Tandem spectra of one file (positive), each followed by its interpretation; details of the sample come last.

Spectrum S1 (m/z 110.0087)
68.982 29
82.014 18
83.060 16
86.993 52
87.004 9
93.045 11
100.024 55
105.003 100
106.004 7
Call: Reads as magnesium adduct ion (MgC3H4NO2+). Retention 0.2 min.

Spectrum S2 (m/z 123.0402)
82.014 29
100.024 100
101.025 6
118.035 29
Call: Reads as magnesium adduct ion (MgC4H7N2O+). Retention 0.2 min.

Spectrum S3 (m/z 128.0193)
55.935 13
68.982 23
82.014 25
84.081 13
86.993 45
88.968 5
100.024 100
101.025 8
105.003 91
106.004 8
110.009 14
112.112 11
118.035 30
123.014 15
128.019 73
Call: Reads as magnesium adduct ion (MgC3H6NO3+). Retention 0.2 min.

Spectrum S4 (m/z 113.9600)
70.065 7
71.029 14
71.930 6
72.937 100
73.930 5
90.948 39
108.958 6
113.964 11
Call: Reads as inorganic or metal-containing ion. Retention 0.2 min.

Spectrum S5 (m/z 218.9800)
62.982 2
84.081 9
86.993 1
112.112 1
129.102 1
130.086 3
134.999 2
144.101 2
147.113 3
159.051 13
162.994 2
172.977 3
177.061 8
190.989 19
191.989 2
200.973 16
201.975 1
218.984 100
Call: No formula scored well. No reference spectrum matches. Retention 0.2 min.

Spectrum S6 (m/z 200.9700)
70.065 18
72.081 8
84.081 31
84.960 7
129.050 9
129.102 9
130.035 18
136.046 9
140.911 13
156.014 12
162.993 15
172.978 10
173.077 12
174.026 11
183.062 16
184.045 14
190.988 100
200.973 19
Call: Reads as inorganic or metal-containing ion. This scan alone may not settle the call. Retention 0.2 min.

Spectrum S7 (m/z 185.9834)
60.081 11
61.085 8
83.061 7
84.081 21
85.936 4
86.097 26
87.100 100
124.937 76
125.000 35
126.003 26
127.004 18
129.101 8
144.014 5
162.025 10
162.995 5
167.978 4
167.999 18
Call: No formula scored well. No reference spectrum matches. Retention 0.2 min.

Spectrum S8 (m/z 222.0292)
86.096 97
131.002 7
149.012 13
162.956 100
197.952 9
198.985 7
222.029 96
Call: Tentatively Phosphocholine, C[N+](C)(C)CCOP(=O)([O-])O (C5H14NO4P, [M+K]+). Retention 0.3 min.
Chance of each structure for C5H14NO4P [M+K]+: Phosphocholine, C[N+](C)(C)CCOP(=O)([O-])O 0.61 | not listed 0.39
Peak assignments: 86.096 C5H12N+ loss of H2KO4P | 162.956 C2H5KO4P+ loss of C3H9N | 222.029 C5H14KNO4P+ precursor

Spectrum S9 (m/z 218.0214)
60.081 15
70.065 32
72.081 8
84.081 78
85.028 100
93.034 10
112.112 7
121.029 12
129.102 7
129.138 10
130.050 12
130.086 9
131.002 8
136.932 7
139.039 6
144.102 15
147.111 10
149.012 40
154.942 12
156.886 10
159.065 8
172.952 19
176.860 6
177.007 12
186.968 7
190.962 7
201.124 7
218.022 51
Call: Fragments with one fitting formula: 139.039 C7H7O3+, 130.050 C5H8NO3+, 93.034 C6H5O+, 85.028 C4H5O2+, 70.065 C4H8N+. No formula scored well. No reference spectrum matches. Retention 0.3 min.

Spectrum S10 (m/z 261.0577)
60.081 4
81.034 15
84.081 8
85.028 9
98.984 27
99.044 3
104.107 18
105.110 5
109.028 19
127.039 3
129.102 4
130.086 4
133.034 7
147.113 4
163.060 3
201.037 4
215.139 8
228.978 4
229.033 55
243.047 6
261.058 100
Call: Precursor loses H2O to 243.047, CH4O to 229.033. Fragments with one fitting formula: 163.060 C6H11O5+, 109.028 C6H5O2+, 99.044 C5H7O2+, 85.028 C4H5O2+, 81.034 C5H5O+, 60.081 C3H10N+. No formula scored well. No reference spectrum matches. Retention 0.3 min.

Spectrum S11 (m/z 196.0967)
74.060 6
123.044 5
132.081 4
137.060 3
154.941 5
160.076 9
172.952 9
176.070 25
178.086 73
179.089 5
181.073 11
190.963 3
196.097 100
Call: Tentatively N-methyl-4,6,7-trihydroxy-1,2,3,4-tetrahydroisoquinoline, CN1Cc2cc(O)c(O)cc2C(O)C1 (C10H13NO3, [M+H]+). Retention 0.3 min.
Chance of each structure for C10H13NO3 [M+H]+: N-methyl-4,6,7-trihydroxy-1,2,3,4-tetrahydroisoquinoline, CN1Cc2cc(O)c(O)cc2C(O)C1 0.55 | 2-methyl-3,4-dihydro-1H-isoquinoline-4,7,8-triol, CN1Cc2c(ccc(O)c2O)C(O)C1 0.09 | CN1Cc2cc(O)c(O)cc2CC1O (in silico) 0.03 | not listed 0.33
Peak assignments: 74.060 C3H8NO+ loss of C7H6O2 | 123.044 C7H7O2+ loss of C3H7NO | 132.081 C9H10N+ loss of CH2O2 + H2O | 137.060 C8H9O2+ loss of C2H5NO | 160.076 C10H10NO+ loss of 2 H2O | 178.086 C10H12NO2+ loss of H2O | 181.073 C9H11NO3+• | 196.097 C10H14NO3+ precursor

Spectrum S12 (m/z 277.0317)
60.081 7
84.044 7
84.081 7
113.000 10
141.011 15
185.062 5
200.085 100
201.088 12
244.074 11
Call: Fragments with one fitting formula: 84.044 C4H6NO+, 60.081 C3H10N+. No formula scored well. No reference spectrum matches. Retention 0.3 min.

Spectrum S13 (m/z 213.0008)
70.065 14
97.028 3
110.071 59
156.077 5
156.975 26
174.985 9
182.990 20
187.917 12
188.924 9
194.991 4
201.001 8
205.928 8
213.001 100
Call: Reads as metal adduct ion. Retention 0.3 min.

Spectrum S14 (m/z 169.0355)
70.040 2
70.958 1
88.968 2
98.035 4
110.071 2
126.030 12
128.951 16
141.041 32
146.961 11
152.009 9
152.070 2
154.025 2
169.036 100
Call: [M+H]+ of C5H4N4O3, probably Uric acid, O=c1[nH]c(=O)c2[nH]c(O)nc2[nH]1. Retention 0.3 min.
Chance of each structure for C5H4N4O3 [M+H]+: Uric acid, O=c1[nH]c(=O)c2[nH]c(O)nc2[nH]1 0.88 | 2,4-dihydro-1H-pyrazolo[4,3-d]pyrimidine-3,5,7-trione, O=c1[nH]c(=O)c2[nH][nH]c(=O)c2[nH]1 0.03 | not listed 0.09
Peak assignments: 98.035 C3H4N3O+ loss of C2HNO2 | 126.030 C4H4N3O2+ loss of HNCO | 141.041 C4H5N4O2+ loss of CO | 169.036 C5H5N4O3+ precursor

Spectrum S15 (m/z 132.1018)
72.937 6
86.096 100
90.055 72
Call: [M+H]+ of C6H13NO2; a weak lead is Leucine, CC(C)CC(N)C(=O)O or something close to it. Likely class: Carboxylic acids and derivatives. Retention 0.4 min.
Chance of each structure for C6H13NO2 [M+H]+: Leucine, CC(C)CC(N)C(=O)O 0.55 | Isoleucine, CCC(C)C(N)C(=O)O 0.06 | not listed 0.39
Peak assignments: 86.096 C5H12N+ loss of CH2O2 | 90.055 C3H8NO2+ loss of C3H6

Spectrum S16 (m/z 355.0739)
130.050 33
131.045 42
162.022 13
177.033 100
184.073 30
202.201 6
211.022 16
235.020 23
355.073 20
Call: Likely Cys-Gly disulfide, NC(CSSCC(N)C(=O)NCC(=O)O)C(=O)NCC(=O)O or a close isomer (C10H18N4O6S2, [M+H]+). Retention 0.4 min.
Chance of each structure for C10H18N4O6S2 [M+H]+: Cys-Gly disulfide, NC(CSSCC(N)C(=O)NCC(=O)O)C(=O)NCC(=O)O 0.71 | not listed 0.29
Peak assignments: 130.050 C5H8NO3+ | 131.045 C4H7N2O3+ | 162.022 C5H8NO3S+ loss of C5H11N3O3S | 177.033 C5H9N2O3S+ loss of C5H10N2O3S | 211.022 C8H9N3S2+• | 235.020 C7H11N2O3S2+ loss of C3H8N2O3 | 355.073 C10H19N4O6S2+ precursor

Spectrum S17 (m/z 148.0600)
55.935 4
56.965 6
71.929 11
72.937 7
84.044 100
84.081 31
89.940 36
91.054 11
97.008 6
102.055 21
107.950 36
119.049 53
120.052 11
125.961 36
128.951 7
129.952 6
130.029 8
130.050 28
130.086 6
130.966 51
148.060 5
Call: [M+H]+ of C5H9NO4, probably glutamic acid, NC(CCC(=O)O)C(=O)O. Much of the strong signal is not assigned to this ion. Retention 0.4 min.

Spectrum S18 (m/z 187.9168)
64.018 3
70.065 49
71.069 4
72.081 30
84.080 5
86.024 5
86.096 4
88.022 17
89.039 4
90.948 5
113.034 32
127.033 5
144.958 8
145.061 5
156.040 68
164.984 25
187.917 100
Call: No formula scored well. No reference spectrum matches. Retention 0.4 min.

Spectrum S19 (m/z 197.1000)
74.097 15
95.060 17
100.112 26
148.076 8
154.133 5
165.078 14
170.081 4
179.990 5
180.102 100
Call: Fragments with one fitting formula: 74.097 C4H12N+. No formula scored well. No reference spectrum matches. Retention 0.4 min.

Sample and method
Sample origin: Mus musculus
Acquired on: Q Exactive
Preparation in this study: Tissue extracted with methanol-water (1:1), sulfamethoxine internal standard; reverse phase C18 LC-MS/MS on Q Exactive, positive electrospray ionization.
Extract: methanol-water (1:1)
Method: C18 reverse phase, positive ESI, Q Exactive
Material: adrenal gland
Sex: female
Study: ABX 3D Mouse Plates 17-21
Repository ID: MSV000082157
